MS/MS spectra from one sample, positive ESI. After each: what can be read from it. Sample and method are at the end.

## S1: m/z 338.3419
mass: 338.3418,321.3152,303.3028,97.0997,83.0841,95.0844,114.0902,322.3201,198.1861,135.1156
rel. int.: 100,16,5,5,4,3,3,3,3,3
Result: Composition C22H44NO+; not identified further. A better scan would help confirm this. Eluted at 8.4 min.

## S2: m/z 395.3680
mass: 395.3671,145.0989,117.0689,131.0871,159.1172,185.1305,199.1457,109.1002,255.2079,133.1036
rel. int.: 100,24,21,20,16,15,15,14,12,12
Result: Composition C29H47+; not identified further. A better scan would help confirm this. Eluted at 8.4 min.

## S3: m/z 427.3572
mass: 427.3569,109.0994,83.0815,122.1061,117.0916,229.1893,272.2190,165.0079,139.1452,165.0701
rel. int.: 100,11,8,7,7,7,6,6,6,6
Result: Ion formula probably C29H47O2+. Eluted at 8.4 min.

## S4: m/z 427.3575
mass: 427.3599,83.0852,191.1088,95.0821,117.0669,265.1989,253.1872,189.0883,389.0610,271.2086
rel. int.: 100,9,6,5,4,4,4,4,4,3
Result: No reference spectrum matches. No formula scored well. By mass alone: 83.0852 C6H11+. Eluted at 8.4 min.

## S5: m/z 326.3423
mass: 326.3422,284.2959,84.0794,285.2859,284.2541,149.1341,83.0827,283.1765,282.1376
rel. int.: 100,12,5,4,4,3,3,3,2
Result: Ion formula probably C21H44NO+. A better scan would help confirm this. Eluted at 8.4 min.

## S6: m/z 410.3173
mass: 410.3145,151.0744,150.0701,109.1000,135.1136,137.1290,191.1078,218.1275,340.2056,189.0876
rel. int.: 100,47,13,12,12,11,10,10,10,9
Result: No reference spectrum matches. No formula scored well. Eluted at 8.4 min.

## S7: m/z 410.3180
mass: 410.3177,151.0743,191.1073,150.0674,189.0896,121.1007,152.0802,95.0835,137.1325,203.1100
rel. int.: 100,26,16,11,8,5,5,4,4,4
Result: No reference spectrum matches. No formula scored well. By mass alone: 137.1325 C10H17+, 121.1007 C9H13+. Eluted at 8.4 min.

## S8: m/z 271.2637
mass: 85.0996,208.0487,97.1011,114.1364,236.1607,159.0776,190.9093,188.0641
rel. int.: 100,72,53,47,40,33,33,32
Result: Ion formula probably C17H35O2+. A better scan would help confirm this. Eluted at 8.5 min.

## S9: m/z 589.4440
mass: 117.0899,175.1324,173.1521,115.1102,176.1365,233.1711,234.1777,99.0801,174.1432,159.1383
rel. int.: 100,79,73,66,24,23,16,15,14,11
annotation: C6H13O2+,C9H19O3+,C10H21O2+,-,-,-,-,C6H11O+,-,C9H19O2+
Result: Ion formula probably C36H61O6+. A better scan would help confirm this. Eluted at 8.6 min.

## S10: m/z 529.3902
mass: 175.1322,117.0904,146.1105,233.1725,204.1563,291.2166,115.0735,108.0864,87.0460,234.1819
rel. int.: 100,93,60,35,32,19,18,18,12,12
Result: Ion formula probably C33H53O5+. A better scan would help confirm this. Eluted at 8.6 min.

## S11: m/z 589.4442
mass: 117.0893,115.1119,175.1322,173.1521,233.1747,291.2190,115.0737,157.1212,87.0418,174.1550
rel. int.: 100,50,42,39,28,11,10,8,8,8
annotation: -,C7H15O+,C9H19O3+,C10H21O2+,C12H25O4+,-,-,C9H17O2+,-,-
Result: Ion formula probably C36H61O6+. A better scan would help confirm this. Eluted at 8.6 min.

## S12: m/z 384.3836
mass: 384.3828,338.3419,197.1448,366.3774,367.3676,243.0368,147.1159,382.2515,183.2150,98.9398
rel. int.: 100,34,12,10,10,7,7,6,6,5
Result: Composition C24H50NO2+; not identified further. Eluted at 8.6 min.

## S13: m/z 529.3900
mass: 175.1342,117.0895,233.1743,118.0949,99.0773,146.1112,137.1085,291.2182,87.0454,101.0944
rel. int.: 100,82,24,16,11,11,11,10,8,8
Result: Ion formula probably C33H53O5+. A better scan would help confirm this. Eluted at 8.6 min.

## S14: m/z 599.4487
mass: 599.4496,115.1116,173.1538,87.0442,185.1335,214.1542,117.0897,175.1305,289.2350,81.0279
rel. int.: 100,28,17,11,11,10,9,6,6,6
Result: Ion formula probably C32H64NaO8+. A better scan would help confirm this. Eluted at 8.6 min.

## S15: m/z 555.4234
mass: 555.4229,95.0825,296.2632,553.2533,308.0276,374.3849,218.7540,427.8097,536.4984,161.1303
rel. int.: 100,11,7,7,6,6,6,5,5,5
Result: Composition C30H60NaO7+; not identified further. A better scan would help confirm this. Eluted at 8.6 min.

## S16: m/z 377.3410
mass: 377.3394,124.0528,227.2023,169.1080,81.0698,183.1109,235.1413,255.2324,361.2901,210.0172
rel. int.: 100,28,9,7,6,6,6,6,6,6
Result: Ion formula probably C25H45O2+. A better scan would help confirm this. Eluted at 8.7 min.

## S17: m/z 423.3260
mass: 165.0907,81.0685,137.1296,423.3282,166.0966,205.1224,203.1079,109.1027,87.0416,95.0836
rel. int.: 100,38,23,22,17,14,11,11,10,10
annotation: C10H13O2+,-,-,C29H43O2+ precursor,-,C13H17O2+,-,-,-,-
Result: Ion formula probably C29H43O2+. A better scan would help confirm this. Eluted at 8.7 min.
Ranked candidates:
  Vatiquinone, CC(C)=CCCC(C)=CCCC(C)=CCCC(C)(O)CCC1=C(C)C(=O)C(C)=C(C)C1=O as [M+H-H2O]+: 0.30
  CC(C)=CCCC(C)=CC=CC(C)=CCCC1(C)CCc2c(C)c(O)c(C)c(C)c2O1 as [M+H]+: 0.07
  none of these: 0.63

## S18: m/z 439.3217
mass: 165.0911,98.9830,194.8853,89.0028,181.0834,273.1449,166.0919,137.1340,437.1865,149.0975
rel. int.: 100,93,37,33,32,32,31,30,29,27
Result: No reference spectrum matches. No formula scored well. Eluted at 8.7 min.

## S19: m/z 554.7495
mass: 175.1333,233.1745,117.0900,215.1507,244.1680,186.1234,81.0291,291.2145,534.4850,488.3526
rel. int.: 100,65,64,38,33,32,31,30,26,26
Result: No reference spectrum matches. No formula scored well. Eluted at 8.7 min.

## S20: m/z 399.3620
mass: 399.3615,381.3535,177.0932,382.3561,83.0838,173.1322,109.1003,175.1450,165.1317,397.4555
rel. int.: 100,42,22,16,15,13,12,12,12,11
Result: Ion formula probably C28H47O+. Eluted at 8.8 min.

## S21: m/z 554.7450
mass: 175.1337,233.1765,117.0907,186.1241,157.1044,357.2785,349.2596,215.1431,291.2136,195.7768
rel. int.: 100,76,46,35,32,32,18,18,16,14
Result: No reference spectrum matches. No formula scored well. By mass alone: 117.0907 C6H13O2+. Eluted at 8.8 min.

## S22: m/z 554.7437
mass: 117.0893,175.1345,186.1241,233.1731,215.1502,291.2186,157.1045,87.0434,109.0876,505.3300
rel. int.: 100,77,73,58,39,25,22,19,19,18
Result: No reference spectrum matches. No formula scored well. By mass alone: 87.0434 C4H7O2+. Eluted at 8.8 min.

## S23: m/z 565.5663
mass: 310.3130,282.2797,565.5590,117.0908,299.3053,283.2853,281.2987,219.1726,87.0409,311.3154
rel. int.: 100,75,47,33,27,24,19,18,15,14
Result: Ion formula probably C36H73N2O2+. Eluted at 8.8 min.

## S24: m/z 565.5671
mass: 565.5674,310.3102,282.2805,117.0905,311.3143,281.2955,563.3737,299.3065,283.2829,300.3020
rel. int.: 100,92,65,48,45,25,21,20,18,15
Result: Ion formula probably C36H73N2O2+. Eluted at 8.9 min.

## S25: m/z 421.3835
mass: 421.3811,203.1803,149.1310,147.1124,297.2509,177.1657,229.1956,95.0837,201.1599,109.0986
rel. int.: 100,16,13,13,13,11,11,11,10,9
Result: Ion formula probably C31H49+. A better scan would help confirm this. Eluted at 8.9 min.

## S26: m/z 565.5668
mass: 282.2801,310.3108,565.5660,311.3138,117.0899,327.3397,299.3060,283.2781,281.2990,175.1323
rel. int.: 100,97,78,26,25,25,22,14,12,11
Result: Composition C36H73N2O2+; not identified further. A better scan would help confirm this. Eluted at 8.9 min.

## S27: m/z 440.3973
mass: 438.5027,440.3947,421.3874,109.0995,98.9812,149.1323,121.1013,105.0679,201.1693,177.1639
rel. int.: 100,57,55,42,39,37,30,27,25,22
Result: Ion formula probably C31H51O+. What was isolated is the M+1 isotope of that ion. Eluted at 8.9 min.

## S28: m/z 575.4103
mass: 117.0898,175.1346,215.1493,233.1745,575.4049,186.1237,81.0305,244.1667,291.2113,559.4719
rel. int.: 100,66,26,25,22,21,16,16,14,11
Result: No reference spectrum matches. No formula scored well. Eluted at 8.9 min.

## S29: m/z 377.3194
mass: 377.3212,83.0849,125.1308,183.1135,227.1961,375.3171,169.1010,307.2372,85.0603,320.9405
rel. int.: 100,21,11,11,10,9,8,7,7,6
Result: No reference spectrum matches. No formula scored well. By mass alone: 169.1010 C13H13+, 83.0849 C6H11+. Eluted at 8.9 min.

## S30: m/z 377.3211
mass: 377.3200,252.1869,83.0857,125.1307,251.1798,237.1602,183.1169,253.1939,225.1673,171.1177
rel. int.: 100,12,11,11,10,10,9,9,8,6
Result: Composition C28H41+; not identified further. A better scan would help confirm this. Eluted at 8.9 min.

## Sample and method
Organism: Homo sapiens
Instrument: maXis
Study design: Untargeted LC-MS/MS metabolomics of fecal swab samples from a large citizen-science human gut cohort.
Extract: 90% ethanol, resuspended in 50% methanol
Material: feces
Clinical group: unhealthy (not otherwise specified)
Dataset: AmericanGut3K dataset
Keywords: Fecal
